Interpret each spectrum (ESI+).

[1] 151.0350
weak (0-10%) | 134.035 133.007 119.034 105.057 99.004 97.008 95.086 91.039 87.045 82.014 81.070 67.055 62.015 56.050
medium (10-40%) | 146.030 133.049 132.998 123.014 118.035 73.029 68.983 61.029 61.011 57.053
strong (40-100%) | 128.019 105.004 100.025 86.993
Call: Reads as magnesium adduct ion (MgC5H7N2O2+). tR 3.8 min.

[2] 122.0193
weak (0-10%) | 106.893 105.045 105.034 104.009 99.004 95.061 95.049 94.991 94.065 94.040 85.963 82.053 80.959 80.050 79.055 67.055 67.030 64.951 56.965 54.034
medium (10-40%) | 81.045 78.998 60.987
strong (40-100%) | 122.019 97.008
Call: Unknown. tR 3.8 min.

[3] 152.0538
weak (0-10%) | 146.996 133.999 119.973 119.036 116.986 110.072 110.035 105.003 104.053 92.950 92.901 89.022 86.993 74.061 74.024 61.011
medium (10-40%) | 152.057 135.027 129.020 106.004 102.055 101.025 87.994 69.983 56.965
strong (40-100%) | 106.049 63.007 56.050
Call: Tentative composition C5H6N5O+. tR 3.9 min.

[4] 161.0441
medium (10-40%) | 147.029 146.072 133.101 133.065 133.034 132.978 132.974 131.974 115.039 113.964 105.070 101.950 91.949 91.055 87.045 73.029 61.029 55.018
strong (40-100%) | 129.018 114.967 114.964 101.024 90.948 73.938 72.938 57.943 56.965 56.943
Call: Ion C6H9O5+, likely [M+H]+ of C6H8O5; structure open. Much of the strong signal is not assigned to this ion. tR 3.8 min.

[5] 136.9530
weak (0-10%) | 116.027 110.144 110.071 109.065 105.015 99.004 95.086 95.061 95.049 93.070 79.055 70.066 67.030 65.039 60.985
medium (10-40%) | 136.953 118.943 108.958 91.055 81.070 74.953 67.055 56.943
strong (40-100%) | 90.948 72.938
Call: Reads as iron adduct ion (FeCH5O4+). tR 3.8 min.

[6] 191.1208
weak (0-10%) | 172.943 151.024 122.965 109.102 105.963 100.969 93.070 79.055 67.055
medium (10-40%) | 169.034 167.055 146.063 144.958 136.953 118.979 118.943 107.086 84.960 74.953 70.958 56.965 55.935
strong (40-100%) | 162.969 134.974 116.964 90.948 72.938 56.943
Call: Neutral losses: C2H7N to 146.063. tR 3.9 min.

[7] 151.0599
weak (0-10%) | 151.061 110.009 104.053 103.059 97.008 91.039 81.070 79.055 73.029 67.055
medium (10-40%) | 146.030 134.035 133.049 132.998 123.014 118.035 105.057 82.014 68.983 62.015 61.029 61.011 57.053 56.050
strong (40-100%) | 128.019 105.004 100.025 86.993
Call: Neutral losses: NH3 to 134.035, H2O to 133.049. Fragments with one fitting formula: 91.039 C3H7O3+, 81.070 C6H9+, 79.055 C6H7+, 73.029 C3H5O2+, 67.055 C5H7+, 61.029 C2H5O2+, 56.050 C3H6N+. tR 3.9 min.

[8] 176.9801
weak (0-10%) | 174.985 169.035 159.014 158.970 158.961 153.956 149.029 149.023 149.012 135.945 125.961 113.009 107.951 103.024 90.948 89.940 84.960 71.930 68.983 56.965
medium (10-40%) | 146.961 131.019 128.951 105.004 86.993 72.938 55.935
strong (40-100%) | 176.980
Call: Reads as inorganic or metal-containing ion. tR 3.8 min.

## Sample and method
Source: Arabidopsis thaliana
MS platform: Q Exactive
Genotype: wild type (Col)
Extract: methanol-water (1:1)
Material: leaves
Method: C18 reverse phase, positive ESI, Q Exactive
Treatment: wounding
Time: 6 h after wounding
Setting: far-red enriched light
Study: Athaliana WT mutant 0-6h positive mode
